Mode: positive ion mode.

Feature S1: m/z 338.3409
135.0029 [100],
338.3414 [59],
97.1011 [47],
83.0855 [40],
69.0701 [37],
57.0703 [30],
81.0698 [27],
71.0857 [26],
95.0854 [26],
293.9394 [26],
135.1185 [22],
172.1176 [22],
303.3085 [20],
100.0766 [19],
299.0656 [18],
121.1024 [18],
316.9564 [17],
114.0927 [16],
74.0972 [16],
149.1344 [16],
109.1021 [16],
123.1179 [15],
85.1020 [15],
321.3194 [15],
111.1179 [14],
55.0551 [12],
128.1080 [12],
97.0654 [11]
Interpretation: A weak lead: FA 22:1 amide, C22H43NO, [M+H]+. Estimated probability 0.55. RT 0.4 min.
Fragment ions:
- 338.3414: C22H44NO+ (precursor)
- 128.1080: C7H14NO+
- 123.1179: C9H15+
- 111.1179: C8H15+
- 109.1021: C8H13+
- 100.0766: C5H10NO+
- 97.1011: C7H13+
- 97.0654: C6H9O+
- 95.0854: C7H11+
- 85.1020: C6H13+
- 83.0855: C6H11+
- 81.0698: C6H9+
- 74.0972: C4H12N+
- 71.0857: C5H11+
- 69.0701: C5H9+
- 57.0703: C4H9+
- 55.0551: C4H7+

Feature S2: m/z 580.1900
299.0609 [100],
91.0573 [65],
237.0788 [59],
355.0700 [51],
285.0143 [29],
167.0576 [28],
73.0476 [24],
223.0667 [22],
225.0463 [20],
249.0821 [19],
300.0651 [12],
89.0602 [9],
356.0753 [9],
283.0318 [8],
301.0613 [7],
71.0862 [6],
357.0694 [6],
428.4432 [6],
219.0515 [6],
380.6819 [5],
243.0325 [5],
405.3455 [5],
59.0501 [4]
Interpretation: Unknown. RT 0.6 min.

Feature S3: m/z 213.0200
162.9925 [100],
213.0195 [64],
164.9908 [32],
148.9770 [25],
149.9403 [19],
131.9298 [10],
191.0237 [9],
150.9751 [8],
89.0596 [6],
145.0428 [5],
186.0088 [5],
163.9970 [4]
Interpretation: Likely metal adduct ion. Estimated probability 0.63. RT 0.3 min.

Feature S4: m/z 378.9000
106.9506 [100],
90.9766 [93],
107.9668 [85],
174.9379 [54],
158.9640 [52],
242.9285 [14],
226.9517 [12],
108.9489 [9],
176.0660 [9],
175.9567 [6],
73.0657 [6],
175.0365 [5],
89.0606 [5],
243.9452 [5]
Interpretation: Likely inorganic or metal-containing ion. Estimated probability 0.80. RT 0.5 min.

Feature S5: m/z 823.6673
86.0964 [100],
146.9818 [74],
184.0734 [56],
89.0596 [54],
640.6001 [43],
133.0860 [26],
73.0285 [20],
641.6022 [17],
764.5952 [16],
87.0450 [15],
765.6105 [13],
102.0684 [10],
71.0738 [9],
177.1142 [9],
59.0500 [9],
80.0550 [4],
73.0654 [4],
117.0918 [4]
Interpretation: Likely the lipid SM 41:1;O2 (C46H93N2O6P, [M+Na]+). Estimated probability 0.89. RT 0.3 min.
Fragment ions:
- 765.6105: C44H87NaO6P+ (loss of C2H6N2)
- 764.5952: C43H84NNaO6P+ (loss of C3H9N)
- 146.9818: C2H5NaO4P+
- 117.0918: C6H13O2+
- 87.0450: C4H7O2+
- 86.0964: C5H12N+
- 73.0654: C4H9O+
- 73.0285: C3H5O2+
- 59.0500: C3H7O+

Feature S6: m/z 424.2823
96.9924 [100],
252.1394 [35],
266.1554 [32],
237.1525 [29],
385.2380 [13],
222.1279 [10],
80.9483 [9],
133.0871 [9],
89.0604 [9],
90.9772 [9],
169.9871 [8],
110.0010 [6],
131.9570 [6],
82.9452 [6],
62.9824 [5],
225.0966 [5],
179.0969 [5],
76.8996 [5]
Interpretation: Ranked ion formulas (unconfirmed): C27H38NO3+ (score 0.20, explains 61%). RT 0.5 min.

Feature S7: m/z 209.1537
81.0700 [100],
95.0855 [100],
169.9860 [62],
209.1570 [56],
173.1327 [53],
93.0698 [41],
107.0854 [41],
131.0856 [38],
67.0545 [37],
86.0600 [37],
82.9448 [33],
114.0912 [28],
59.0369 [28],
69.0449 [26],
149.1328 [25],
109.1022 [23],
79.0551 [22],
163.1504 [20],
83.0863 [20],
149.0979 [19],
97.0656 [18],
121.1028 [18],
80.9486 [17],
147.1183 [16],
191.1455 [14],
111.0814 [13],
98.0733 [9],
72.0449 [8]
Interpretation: Neutral losses: 2 H2O to 173.1327, C2H4O2 to 149.1328. RT 0.5 min.

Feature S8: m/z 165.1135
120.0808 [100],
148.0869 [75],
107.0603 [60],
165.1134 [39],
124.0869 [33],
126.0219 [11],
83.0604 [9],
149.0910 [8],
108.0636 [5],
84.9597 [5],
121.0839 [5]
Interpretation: Ion formula C8H13N4+; adduct and structure open. A better scan would help confirm this. Estimated probability 0.93. RT 0.7 min.
Fragment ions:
- 165.1134: C8H13N4+ (precursor)
- 148.0869: C8H10N3+ (loss of NH3)
- 124.0869: C6H10N3+ (loss of C2H3N)
- 107.0603: C6H7N2+ (loss of C2H6N2)
- 83.0604: C4H7N2+ (loss of C4H6N2)

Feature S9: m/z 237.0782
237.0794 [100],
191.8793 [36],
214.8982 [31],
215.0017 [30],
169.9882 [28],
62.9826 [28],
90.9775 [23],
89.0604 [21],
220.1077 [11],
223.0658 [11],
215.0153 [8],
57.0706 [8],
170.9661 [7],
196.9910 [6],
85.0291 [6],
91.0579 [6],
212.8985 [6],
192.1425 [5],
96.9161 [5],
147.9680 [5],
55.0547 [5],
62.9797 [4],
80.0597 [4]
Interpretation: Unassigned. RT 0.6 min.

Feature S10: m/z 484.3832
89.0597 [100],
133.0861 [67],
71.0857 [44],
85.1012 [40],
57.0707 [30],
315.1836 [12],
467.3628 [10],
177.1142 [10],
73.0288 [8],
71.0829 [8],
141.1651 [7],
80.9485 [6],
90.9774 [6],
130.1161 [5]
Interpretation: [M+NH4]+ of C24H50O8; a weak lead is CCCCCCCCCCOCCOCCOCCOCCOCCOCCOCCO or something close to it. Class: Organooxygen compounds. Estimated probability 0.52. RT 0.5 min.
Possible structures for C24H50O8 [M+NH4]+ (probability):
- CCCCCCCCCCOCCOCCOCCOCCOCCOCCOCCO, p=0.37
- not listed, p=0.63
Fragment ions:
- 133.0861: C6H13O3+
- 89.0597: C4H9O2+
- 85.1012: C6H13+
- 73.0288: C3H5O2+
- 71.0857: C5H11+
- 57.0707: C4H9+

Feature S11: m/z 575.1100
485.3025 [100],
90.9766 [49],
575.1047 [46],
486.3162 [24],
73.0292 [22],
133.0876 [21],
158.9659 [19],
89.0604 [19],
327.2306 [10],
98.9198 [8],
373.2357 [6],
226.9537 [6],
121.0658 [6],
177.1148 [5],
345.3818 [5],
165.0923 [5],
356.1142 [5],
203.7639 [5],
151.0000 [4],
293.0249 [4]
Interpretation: Not annotated. RT 0.5 min.

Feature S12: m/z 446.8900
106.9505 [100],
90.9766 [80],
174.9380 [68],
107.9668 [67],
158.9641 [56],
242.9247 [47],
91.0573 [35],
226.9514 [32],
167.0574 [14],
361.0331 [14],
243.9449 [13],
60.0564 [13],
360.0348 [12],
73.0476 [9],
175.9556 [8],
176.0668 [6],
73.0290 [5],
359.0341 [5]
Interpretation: Likely inorganic or metal-containing ion. Estimated probability 0.80. RT 0.5 min.

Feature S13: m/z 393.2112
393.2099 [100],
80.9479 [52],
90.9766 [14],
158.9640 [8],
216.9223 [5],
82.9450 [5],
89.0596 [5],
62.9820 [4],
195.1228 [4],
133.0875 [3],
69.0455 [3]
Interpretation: Ion formula C16H34NaO9+; adduct and structure open. This ion alone may not settle the call. RT 0.3 min.

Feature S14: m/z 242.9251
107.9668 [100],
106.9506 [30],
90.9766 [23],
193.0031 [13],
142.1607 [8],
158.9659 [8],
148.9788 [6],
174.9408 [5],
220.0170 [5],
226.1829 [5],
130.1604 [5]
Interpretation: Likely inorganic or metal-containing ion. Estimated probability 0.80. RT 0.6 min.

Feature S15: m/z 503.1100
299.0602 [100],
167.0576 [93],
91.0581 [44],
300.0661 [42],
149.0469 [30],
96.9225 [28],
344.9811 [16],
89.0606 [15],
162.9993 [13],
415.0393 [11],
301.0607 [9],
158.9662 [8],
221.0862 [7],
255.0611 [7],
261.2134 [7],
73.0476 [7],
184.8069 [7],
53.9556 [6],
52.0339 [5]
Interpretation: Likely siloxane background ion. Estimated probability 0.95. RT 0.6 min.

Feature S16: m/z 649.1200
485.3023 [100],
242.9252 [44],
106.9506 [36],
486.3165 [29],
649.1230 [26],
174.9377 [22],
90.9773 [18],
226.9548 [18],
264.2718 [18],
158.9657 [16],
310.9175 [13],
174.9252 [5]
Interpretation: Likely inorganic or metal-containing ion. Estimated probability 0.80. RT 0.5 min.

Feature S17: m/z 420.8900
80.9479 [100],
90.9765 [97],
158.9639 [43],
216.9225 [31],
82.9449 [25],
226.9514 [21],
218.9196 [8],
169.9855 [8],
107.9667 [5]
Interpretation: Likely inorganic or metal-containing ion. Estimated probability 0.80. RT 0.7 min.

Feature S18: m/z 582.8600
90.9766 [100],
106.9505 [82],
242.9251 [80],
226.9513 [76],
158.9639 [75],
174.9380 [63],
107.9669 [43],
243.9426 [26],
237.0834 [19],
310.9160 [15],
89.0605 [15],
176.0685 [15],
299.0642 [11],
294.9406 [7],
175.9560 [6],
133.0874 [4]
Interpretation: Likely inorganic or metal-containing ion. Estimated probability 0.80. RT 0.5 min.

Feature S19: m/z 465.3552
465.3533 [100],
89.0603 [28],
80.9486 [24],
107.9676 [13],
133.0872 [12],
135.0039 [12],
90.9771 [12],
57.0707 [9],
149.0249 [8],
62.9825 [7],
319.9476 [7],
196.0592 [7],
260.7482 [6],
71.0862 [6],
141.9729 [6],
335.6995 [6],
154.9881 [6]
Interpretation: No confident match or formula. RT 0.6 min.

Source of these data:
Instrument: Q Exactive
Preparation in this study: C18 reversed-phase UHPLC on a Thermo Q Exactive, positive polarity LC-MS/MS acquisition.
Run type: pooled QC
Method: C18 RP-UHPLC, positive mode, Q Exactive
Data set: ONR HumanStudy
